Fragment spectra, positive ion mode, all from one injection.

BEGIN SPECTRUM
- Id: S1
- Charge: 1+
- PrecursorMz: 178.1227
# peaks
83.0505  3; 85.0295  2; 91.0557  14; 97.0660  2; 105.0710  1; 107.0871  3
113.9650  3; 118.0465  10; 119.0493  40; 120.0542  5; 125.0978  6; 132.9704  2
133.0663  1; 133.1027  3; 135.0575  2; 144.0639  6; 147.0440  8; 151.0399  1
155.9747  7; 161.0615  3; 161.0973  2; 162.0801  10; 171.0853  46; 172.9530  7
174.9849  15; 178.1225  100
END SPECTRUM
Ion formula probably C11H16NO+. Observed at 0.9 min.

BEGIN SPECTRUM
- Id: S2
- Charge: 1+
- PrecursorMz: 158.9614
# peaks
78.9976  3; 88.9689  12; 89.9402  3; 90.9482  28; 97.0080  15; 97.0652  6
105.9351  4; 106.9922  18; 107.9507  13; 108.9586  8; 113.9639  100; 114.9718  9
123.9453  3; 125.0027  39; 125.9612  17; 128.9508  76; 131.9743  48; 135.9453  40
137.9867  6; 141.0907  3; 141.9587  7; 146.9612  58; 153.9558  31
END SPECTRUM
Likely inorganic or metal-containing ion. Estimated probability 0.80. Observed at 0.9 min.

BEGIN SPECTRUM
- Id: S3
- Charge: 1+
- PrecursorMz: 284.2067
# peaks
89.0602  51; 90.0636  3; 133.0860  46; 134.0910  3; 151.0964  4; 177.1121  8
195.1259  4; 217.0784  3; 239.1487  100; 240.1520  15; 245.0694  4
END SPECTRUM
Tentatively 3,6,9,12,15-Pentaoxaheptadecan-1-ol, CCOCCOCCOCCOCCOCCO (C12H26O6, [M+NH4]+). Class: Organooxygen compounds. Estimated probability 0.54. Observed at 0.9 min.
Annotated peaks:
- 89.0602 = C4H9O2+
- 133.0860 = C6H13O3+
- 151.0964 = C6H15O4+
- 239.1487 = C10H23O6+ loss of C2H7N
Candidates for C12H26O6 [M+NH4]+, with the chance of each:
- 3,6,9,12,15-Pentaoxaheptadecan-1-ol, CCOCCOCCOCCOCCOCCO: 54%
- not listed: 46%

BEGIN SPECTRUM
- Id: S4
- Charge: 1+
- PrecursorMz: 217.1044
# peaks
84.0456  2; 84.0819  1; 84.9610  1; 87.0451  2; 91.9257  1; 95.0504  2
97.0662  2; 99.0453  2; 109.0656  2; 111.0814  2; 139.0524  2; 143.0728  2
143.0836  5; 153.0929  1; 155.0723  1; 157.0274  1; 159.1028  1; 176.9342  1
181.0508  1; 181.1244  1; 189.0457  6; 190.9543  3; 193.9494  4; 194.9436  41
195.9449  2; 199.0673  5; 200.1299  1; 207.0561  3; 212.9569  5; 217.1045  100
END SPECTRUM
Likely inorganic or metal-containing ion. This scan alone may not settle the call. Estimated probability 0.78. Observed at 1.0 min.

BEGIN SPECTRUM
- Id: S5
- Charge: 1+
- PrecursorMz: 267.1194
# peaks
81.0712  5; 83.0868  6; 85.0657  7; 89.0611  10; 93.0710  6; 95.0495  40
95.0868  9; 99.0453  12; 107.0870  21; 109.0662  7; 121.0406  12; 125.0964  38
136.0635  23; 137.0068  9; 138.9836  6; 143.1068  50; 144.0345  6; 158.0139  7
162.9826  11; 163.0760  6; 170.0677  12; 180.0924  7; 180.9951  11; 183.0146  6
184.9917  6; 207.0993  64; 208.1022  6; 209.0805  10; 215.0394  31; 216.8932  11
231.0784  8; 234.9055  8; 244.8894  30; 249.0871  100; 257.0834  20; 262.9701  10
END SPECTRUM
Losses from the precursor: C2H4O2 to 207.0993. Low-mass fragments fit 143.1068 C8H15O2+, 125.0964 C8H13O+, 95.0495 C6H7O+. No formula scored well. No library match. Observed at 1.0 min.

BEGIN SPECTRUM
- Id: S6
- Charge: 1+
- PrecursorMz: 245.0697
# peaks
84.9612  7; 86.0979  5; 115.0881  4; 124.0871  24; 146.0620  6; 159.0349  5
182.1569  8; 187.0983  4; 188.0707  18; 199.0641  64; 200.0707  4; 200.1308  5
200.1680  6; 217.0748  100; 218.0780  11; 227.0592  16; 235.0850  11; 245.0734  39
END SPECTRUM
Likely metal adduct ion. This scan alone may not settle the call. Estimated probability 0.83. Observed at 1.0 min.

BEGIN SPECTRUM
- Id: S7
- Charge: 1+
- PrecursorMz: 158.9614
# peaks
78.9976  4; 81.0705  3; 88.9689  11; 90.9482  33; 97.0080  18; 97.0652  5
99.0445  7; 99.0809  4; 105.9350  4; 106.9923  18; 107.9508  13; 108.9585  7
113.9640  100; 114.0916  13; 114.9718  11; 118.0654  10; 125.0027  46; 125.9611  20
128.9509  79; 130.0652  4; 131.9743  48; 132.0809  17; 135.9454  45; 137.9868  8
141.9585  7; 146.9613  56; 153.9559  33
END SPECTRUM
Likely inorganic or metal-containing ion. Estimated probability 0.80. Observed at 1.0 min.

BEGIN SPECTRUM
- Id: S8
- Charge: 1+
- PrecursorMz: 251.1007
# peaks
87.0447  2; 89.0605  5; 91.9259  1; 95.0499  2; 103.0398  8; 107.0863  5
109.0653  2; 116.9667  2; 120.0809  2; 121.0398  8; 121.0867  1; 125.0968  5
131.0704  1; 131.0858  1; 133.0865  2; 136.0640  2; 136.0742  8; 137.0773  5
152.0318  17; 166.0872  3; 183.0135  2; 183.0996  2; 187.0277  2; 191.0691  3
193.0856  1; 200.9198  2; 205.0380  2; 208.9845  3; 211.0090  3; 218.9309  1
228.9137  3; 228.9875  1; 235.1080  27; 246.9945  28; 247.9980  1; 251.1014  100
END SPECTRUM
Ion formula C10H16N2NaO4+; adduct and structure open. Another ion of the same compound would help confirm this. Observed at 1.1 min.

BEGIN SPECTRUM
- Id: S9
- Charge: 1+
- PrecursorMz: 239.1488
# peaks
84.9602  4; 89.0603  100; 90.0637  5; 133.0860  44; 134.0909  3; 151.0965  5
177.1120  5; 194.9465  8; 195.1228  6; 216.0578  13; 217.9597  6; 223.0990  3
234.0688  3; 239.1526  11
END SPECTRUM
Likely pentaethylene glycol, OCCOCCOCCOCCOCCO (C10H22O6, [M+H]+). Class: Organooxygen compounds. Estimated probability 0.75. Observed at 1.1 min.
Annotated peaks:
- 89.0603 = C4H9O2+ (piece *CCOCCO)
- 133.0860 = C6H13O3+ (piece *CCOCCOCCO)
- 151.0965 = C6H15O4+ (piece *OCCOCCOCCO)
- 177.1120 = C8H17O4+ (piece *CCOCCOCCOCCO)
- 195.1228 = C8H19O5+ loss of C2H4O
Candidates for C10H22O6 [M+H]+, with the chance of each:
- pentaethylene glycol, OCCOCCOCCOCCOCCO: 75%
- not listed: 25%

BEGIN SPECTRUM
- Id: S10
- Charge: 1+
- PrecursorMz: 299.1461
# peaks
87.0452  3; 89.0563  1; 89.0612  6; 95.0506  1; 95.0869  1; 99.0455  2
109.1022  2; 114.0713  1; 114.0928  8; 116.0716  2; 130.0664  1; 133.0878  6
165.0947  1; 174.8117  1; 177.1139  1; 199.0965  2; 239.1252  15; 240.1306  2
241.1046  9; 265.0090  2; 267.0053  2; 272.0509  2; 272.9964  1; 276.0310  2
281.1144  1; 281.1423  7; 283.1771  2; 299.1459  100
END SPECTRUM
Ion formula probably C13H24NaO6+. Observed at 1.1 min.

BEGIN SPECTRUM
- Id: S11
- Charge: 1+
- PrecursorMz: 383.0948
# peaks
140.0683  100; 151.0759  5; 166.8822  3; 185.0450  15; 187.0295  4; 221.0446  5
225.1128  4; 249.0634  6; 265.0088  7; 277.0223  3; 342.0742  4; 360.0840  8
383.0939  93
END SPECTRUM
Ion formula C15H20NaO10+; adduct and structure open. This scan alone may not settle the call. Observed at 1.1 min.

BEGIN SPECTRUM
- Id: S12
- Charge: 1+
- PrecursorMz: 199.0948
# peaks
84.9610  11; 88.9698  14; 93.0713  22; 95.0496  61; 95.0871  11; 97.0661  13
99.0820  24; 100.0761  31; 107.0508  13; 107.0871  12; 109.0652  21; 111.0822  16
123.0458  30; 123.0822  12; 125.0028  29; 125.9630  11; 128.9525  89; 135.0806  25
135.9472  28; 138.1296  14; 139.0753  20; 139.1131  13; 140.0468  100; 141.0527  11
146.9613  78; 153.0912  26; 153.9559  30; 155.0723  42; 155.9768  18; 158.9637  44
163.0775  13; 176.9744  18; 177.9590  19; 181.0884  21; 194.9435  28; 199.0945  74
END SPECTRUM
Low-mass fragments fit 135.0806 C9H11O+. No formula scored well. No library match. Observed at 1.1 min.

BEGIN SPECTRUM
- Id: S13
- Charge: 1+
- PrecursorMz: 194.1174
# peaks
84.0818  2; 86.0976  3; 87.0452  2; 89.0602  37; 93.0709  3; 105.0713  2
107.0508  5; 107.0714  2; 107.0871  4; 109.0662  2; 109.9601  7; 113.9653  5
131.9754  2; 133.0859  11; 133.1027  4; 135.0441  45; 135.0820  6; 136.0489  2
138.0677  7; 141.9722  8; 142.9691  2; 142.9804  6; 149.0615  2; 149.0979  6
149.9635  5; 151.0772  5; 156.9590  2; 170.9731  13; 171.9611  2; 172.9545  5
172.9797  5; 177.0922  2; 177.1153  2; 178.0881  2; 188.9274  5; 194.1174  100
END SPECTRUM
Ion formula C11H16NO2+; adduct and structure open. Observed at 1.1 min.

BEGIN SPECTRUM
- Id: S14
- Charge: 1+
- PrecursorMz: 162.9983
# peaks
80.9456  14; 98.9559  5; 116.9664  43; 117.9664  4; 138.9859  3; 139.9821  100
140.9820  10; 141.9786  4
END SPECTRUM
Likely inorganic or metal-containing ion. Estimated probability 0.80. Observed at 1.1 min.

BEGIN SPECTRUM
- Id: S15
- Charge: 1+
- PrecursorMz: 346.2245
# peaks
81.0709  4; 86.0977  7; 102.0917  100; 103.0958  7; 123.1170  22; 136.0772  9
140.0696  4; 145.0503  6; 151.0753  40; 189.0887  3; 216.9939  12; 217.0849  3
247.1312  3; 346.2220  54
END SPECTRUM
Low-mass fragments fit 123.1170 C9H15+, 102.0917 C5H12NO+. No formula scored well. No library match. Observed at 1.1 min.

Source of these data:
Organism or sample type: Homo sapiens
MS platform: Q Exactive
Preparation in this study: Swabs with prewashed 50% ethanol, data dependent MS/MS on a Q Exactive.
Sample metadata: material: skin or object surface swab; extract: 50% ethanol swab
Data set: MS Group 4 Person 4.1 through 4.4
